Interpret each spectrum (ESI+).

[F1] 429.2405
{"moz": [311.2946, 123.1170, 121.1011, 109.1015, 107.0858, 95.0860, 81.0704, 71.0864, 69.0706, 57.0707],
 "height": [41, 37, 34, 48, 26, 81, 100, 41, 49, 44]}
By mass alone: 123.1170 C9H15+, 121.1011 C9H13+, 109.1015 C8H13+, 107.0858 C8H11+, 95.0860 C7H11+, 81.0704 C6H9+, 71.0864 C5H11+, 69.0706 C5H9+, 57.0707 C4H9+. Formula: undetermined. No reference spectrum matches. RT = 47.4 min

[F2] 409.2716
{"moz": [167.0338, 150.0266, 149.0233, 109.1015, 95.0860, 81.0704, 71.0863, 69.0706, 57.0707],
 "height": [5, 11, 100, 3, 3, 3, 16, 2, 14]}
By mass alone: 71.0863 C5H11+, 57.0707 C4H9+. Formula: undetermined. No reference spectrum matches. RT = 47.4 min

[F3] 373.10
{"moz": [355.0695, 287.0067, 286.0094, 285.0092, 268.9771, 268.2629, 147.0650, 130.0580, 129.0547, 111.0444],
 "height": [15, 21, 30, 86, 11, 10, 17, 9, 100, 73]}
Probably not a sample metabolite as such: magnesium adduct ion, MgC18H18N2O4Na+. Estimated probability 0.52. RT = 47.4 min

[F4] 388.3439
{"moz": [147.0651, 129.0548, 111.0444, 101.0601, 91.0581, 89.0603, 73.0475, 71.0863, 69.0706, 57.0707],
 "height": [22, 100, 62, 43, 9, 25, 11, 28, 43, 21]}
By mass alone: 129.0548 C6H9O3+, 111.0444 C6H7O2+, 101.0601 C5H9O2+, 89.0603 C4H9O2+, 71.0863 C5H11+, 69.0706 C5H9+, 57.0707 C4H9+. Possible markers: 89.0603 (polyethylene glycol unit). Formula: undetermined. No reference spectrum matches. RT = 47.4 min

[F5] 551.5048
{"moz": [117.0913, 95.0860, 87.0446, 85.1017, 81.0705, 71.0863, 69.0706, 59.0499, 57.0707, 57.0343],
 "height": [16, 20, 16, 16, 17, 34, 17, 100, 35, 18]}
By mass alone: 117.0913 C6H13O2+, 95.0860 C7H11+, 87.0446 C4H7O2+, 85.1017 C6H13+, 81.0705 C6H9+, 71.0863 C5H11+, 69.0706 C5H9+, 59.0499 C3H7O+, 57.0707 C4H9+, 57.0343 C3H5O+. Formula: undetermined. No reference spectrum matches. RT = 47.4 min

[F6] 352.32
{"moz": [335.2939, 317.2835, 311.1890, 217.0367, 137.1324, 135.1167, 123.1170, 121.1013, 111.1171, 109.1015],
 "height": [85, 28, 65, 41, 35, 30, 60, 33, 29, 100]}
By mass alone: 135.1167 C10H15+, 123.1170 C9H15+, 121.1013 C9H13+, 111.1171 C8H15+, 109.1015 C8H13+. Formula: undetermined. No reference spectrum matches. RT = 47.4 min

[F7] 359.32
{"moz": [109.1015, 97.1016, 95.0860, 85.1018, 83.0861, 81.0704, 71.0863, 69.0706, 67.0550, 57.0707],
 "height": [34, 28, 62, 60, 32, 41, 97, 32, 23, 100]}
By mass alone: 109.1015 C8H13+, 97.1016 C7H13+, 95.0860 C7H11+, 85.1018 C6H13+, 83.0861 C6H11+, 81.0704 C6H9+, 71.0863 C5H11+, 69.0706 C5H9+, 67.0550 C5H7+, 57.0707 C4H9+. Formula: undetermined. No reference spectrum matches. RT = 47.4 min

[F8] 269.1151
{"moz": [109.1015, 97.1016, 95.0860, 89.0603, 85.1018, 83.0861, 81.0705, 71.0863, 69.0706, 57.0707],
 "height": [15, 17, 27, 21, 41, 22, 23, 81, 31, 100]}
By mass alone: 109.1015 C8H13+, 97.1016 C7H13+, 95.0860 C7H11+, 89.0603 C4H9O2+, 85.1018 C6H13+, 83.0861 C6H11+, 81.0705 C6H9+, 71.0863 C5H11+, 69.0706 C5H9+, 57.0707 C4H9+. Possible markers: 89.0603 (polyethylene glycol unit). Formula: undetermined. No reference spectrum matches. RT = 47.5 min

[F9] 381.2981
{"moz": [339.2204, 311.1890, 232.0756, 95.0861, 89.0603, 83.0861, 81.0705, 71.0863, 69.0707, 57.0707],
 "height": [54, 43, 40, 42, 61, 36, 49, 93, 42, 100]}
By mass alone: 95.0861 C7H11+, 89.0603 C4H9O2+, 83.0861 C6H11+, 81.0705 C6H9+, 71.0863 C5H11+, 69.0707 C5H9+, 57.0707 C4H9+. Possible markers: 89.0603 (polyethylene glycol unit). Formula: undetermined. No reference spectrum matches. RT = 47.5 min

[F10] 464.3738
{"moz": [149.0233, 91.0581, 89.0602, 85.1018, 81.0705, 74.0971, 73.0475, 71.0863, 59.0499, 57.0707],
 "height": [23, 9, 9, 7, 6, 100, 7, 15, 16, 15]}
By mass alone: 89.0602 C4H9O2+, 85.1018 C6H13+, 81.0705 C6H9+, 74.0971 C4H12N+, 71.0863 C5H11+, 59.0499 C3H7O+, 57.0707 C4H9+. Formula: undetermined. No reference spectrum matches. RT = 47.5 min

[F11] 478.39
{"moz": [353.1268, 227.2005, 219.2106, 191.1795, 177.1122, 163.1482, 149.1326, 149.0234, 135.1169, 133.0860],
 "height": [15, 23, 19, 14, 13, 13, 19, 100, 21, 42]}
By mass alone: 163.1482 C12H19+, 149.1326 C11H17+, 135.1169 C10H15+. Formula: undetermined. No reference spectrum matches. RT = 47.5 min

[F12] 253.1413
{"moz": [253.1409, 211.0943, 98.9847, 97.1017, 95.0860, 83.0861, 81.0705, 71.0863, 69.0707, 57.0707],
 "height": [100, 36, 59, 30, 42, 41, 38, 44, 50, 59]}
By mass alone: 97.1017 C7H13+, 95.0860 C7H11+, 83.0861 C6H11+, 81.0705 C6H9+, 71.0863 C5H11+, 69.0707 C5H9+, 57.0707 C4H9+. Formula: undetermined. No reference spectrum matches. RT = 47.5 min

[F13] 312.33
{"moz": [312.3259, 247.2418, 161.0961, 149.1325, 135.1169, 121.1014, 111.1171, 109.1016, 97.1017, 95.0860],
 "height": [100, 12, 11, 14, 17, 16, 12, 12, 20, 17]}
By mass alone: 111.1171 C8H15+, 109.1016 C8H13+, 97.1017 C7H13+, 95.0860 C7H11+. Formula: undetermined. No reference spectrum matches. RT = 47.5 min

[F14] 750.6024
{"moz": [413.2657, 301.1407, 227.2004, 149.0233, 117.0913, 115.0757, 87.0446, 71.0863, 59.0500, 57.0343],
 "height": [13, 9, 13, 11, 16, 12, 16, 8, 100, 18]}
By mass alone: 117.0913 C6H13O2+, 115.0757 C6H11O2+, 87.0446 C4H7O2+, 71.0863 C5H11+, 59.0500 C3H7O+, 57.0343 C3H5O+. Formula: undetermined. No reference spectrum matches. RT = 47.5 min

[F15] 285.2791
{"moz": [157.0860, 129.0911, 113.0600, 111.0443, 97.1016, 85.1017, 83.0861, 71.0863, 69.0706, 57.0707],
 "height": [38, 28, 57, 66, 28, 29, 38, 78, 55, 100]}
By mass alone: 97.1016 C7H13+, 85.1017 C6H13+, 83.0861 C6H11+, 71.0863 C5H11+, 69.0706 C5H9+, 57.0707 C4H9+. Formula: undetermined. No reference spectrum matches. RT = 47.5 min

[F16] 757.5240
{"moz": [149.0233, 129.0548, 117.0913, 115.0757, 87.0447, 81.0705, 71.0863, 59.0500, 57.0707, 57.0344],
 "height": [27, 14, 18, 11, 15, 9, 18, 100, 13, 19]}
By mass alone: 129.0548 C6H9O3+, 117.0913 C6H13O2+, 115.0757 C6H11O2+, 87.0447 C4H7O2+, 81.0705 C6H9+, 71.0863 C5H11+, 59.0500 C3H7O+. Formula: undetermined. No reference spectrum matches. RT = 47.6 min

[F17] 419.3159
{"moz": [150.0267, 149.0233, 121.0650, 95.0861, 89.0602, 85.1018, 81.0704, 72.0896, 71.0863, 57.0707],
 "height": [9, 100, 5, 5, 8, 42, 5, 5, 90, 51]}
By mass alone: 95.0861 C7H11+, 89.0602 C4H9O2+, 85.1018 C6H13+, 71.0863 C5H11+, 57.0707 C4H9+. Formula: undetermined. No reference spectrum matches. RT = 47.6 min

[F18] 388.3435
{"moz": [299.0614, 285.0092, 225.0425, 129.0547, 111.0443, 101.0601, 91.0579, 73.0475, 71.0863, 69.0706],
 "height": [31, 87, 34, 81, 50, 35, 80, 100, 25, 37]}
By mass alone: 111.0443 C6H7O2+, 101.0601 C5H9O2+, 71.0863 C5H11+, 69.0706 C5H9+. Formula: undetermined. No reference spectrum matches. RT = 47.6 min

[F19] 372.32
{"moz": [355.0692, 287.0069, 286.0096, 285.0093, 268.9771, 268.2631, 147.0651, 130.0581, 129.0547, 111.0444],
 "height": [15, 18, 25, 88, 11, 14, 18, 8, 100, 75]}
[M+H]+ of C22H42O4; a weak lead is Di(2-ethylhexyl) adipate, CCCCC(CC)COC(=O)CCCCC(=O)OCC(CC)CCCC or something close to it. What was isolated is the M+1 isotope of that ion. Estimated probability 0.62. RT = 47.6 min

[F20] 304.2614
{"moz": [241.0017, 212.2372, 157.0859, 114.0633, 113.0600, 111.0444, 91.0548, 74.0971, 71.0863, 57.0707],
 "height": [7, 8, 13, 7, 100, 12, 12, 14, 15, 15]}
By mass alone: 91.0548 C7H7+, 74.0971 C4H12N+, 71.0863 C5H11+, 57.0707 C4H9+. Formula: undetermined. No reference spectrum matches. RT = 47.6 min

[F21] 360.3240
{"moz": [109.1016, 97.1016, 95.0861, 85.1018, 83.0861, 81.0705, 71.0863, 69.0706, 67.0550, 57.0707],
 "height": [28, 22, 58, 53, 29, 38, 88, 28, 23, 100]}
By mass alone: 109.1016 C8H13+, 97.1016 C7H13+, 95.0861 C7H11+, 85.1018 C6H13+, 83.0861 C6H11+, 81.0705 C6H9+, 71.0863 C5H11+, 69.0706 C5H9+, 67.0550 C5H7+, 57.0707 C4H9+. Formula: undetermined. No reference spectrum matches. RT = 47.6 min

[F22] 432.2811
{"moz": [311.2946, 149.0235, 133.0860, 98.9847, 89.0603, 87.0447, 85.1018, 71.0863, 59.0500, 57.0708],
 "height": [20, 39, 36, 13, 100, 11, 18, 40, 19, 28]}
By mass alone: 89.0603 C4H9O2+, 87.0447 C4H7O2+, 85.1018 C6H13+, 71.0863 C5H11+, 59.0500 C3H7O+. Possible markers: 89.0603 (polyethylene glycol unit). Formula: undetermined. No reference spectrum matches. RT = 47.6 min

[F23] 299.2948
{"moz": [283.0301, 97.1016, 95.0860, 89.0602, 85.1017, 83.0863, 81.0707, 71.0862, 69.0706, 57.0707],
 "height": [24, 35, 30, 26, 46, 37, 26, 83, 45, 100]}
By mass alone: 97.1016 C7H13+, 95.0860 C7H11+, 89.0602 C4H9O2+, 85.1017 C6H13+, 83.0863 C6H11+, 81.0707 C6H9+, 71.0862 C5H11+, 69.0706 C5H9+, 57.0707 C4H9+. Possible markers: 89.0602 (polyethylene glycol unit). Formula: undetermined. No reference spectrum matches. RT = 47.6 min

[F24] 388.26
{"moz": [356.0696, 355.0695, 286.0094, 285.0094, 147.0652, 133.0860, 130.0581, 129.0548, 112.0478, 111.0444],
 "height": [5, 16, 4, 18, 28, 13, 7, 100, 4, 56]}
By mass alone: 129.0548 C6H9O3+, 111.0444 C6H7O2+. Formula: undetermined. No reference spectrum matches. RT = 47.6 min

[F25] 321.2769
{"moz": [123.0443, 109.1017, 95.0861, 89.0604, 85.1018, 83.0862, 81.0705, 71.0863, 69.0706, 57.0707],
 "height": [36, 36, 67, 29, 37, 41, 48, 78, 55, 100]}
By mass alone: 109.1017 C8H13+, 95.0861 C7H11+, 89.0604 C4H9O2+, 85.1018 C6H13+, 83.0862 C6H11+, 81.0705 C6H9+, 71.0863 C5H11+, 69.0706 C5H9+, 57.0707 C4H9+. Possible markers: 89.0604 (polyethylene glycol unit). Formula: undetermined. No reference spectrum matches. RT = 47.6 min

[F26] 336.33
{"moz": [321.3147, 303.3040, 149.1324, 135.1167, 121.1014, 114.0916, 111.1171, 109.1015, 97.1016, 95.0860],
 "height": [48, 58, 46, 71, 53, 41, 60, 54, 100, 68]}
By mass alone: 135.1167 C10H15+, 121.1014 C9H13+, 114.0916 C6H12NO+, 111.1171 C8H15+, 109.1015 C8H13+, 97.1016 C7H13+, 95.0860 C7H11+. Formula: undetermined. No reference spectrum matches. RT = 47.6 min

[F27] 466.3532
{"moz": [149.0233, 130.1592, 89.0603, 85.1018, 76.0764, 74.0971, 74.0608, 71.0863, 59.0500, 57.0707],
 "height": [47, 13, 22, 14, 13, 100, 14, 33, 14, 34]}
By mass alone: 130.1592 C8H20N+, 89.0603 C4H9O2+, 85.1018 C6H13+, 76.0764 C3H10NO+, 74.0971 C4H12N+, 74.0608 C3H8NO+, 71.0863 C5H11+, 59.0500 C3H7O+, 57.0707 C4H9+. Possible markers: 89.0603 (polyethylene glycol unit). Formula: undetermined. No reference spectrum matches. RT = 47.6 min

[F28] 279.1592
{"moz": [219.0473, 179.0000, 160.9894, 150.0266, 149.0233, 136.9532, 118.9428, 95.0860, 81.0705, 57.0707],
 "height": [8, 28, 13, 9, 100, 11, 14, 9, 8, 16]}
By mass alone: 95.0860 C7H11+, 81.0705 C6H9+, 57.0707 C4H9+. Formula: undetermined. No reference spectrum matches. RT = 47.6 min

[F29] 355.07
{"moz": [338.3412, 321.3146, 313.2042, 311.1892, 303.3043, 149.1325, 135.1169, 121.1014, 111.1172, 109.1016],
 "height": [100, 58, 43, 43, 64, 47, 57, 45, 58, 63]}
By mass alone: 149.1325 C11H17+, 135.1169 C10H15+, 121.1014 C9H13+, 111.1172 C8H15+, 109.1016 C8H13+. Formula: undetermined. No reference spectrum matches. RT = 47.6 min

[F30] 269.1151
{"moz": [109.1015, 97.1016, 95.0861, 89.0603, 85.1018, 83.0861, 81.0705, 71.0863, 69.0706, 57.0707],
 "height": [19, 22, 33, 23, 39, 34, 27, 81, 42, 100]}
By mass alone: 109.1015 C8H13+, 97.1016 C7H13+, 95.0861 C7H11+, 89.0603 C4H9O2+, 85.1018 C6H13+, 83.0861 C6H11+, 81.0705 C6H9+, 71.0863 C5H11+, 69.0706 C5H9+, 57.0707 C4H9+. Possible markers: 89.0603 (polyethylene glycol unit). Formula: undetermined. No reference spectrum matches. RT = 47.7 min

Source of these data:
Species: Theonella swinhoei
Mass spectrometer: Q Exactive
Preparation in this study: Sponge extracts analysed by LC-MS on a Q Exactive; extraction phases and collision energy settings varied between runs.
Title: Theonella swinhoei (white chemotype)
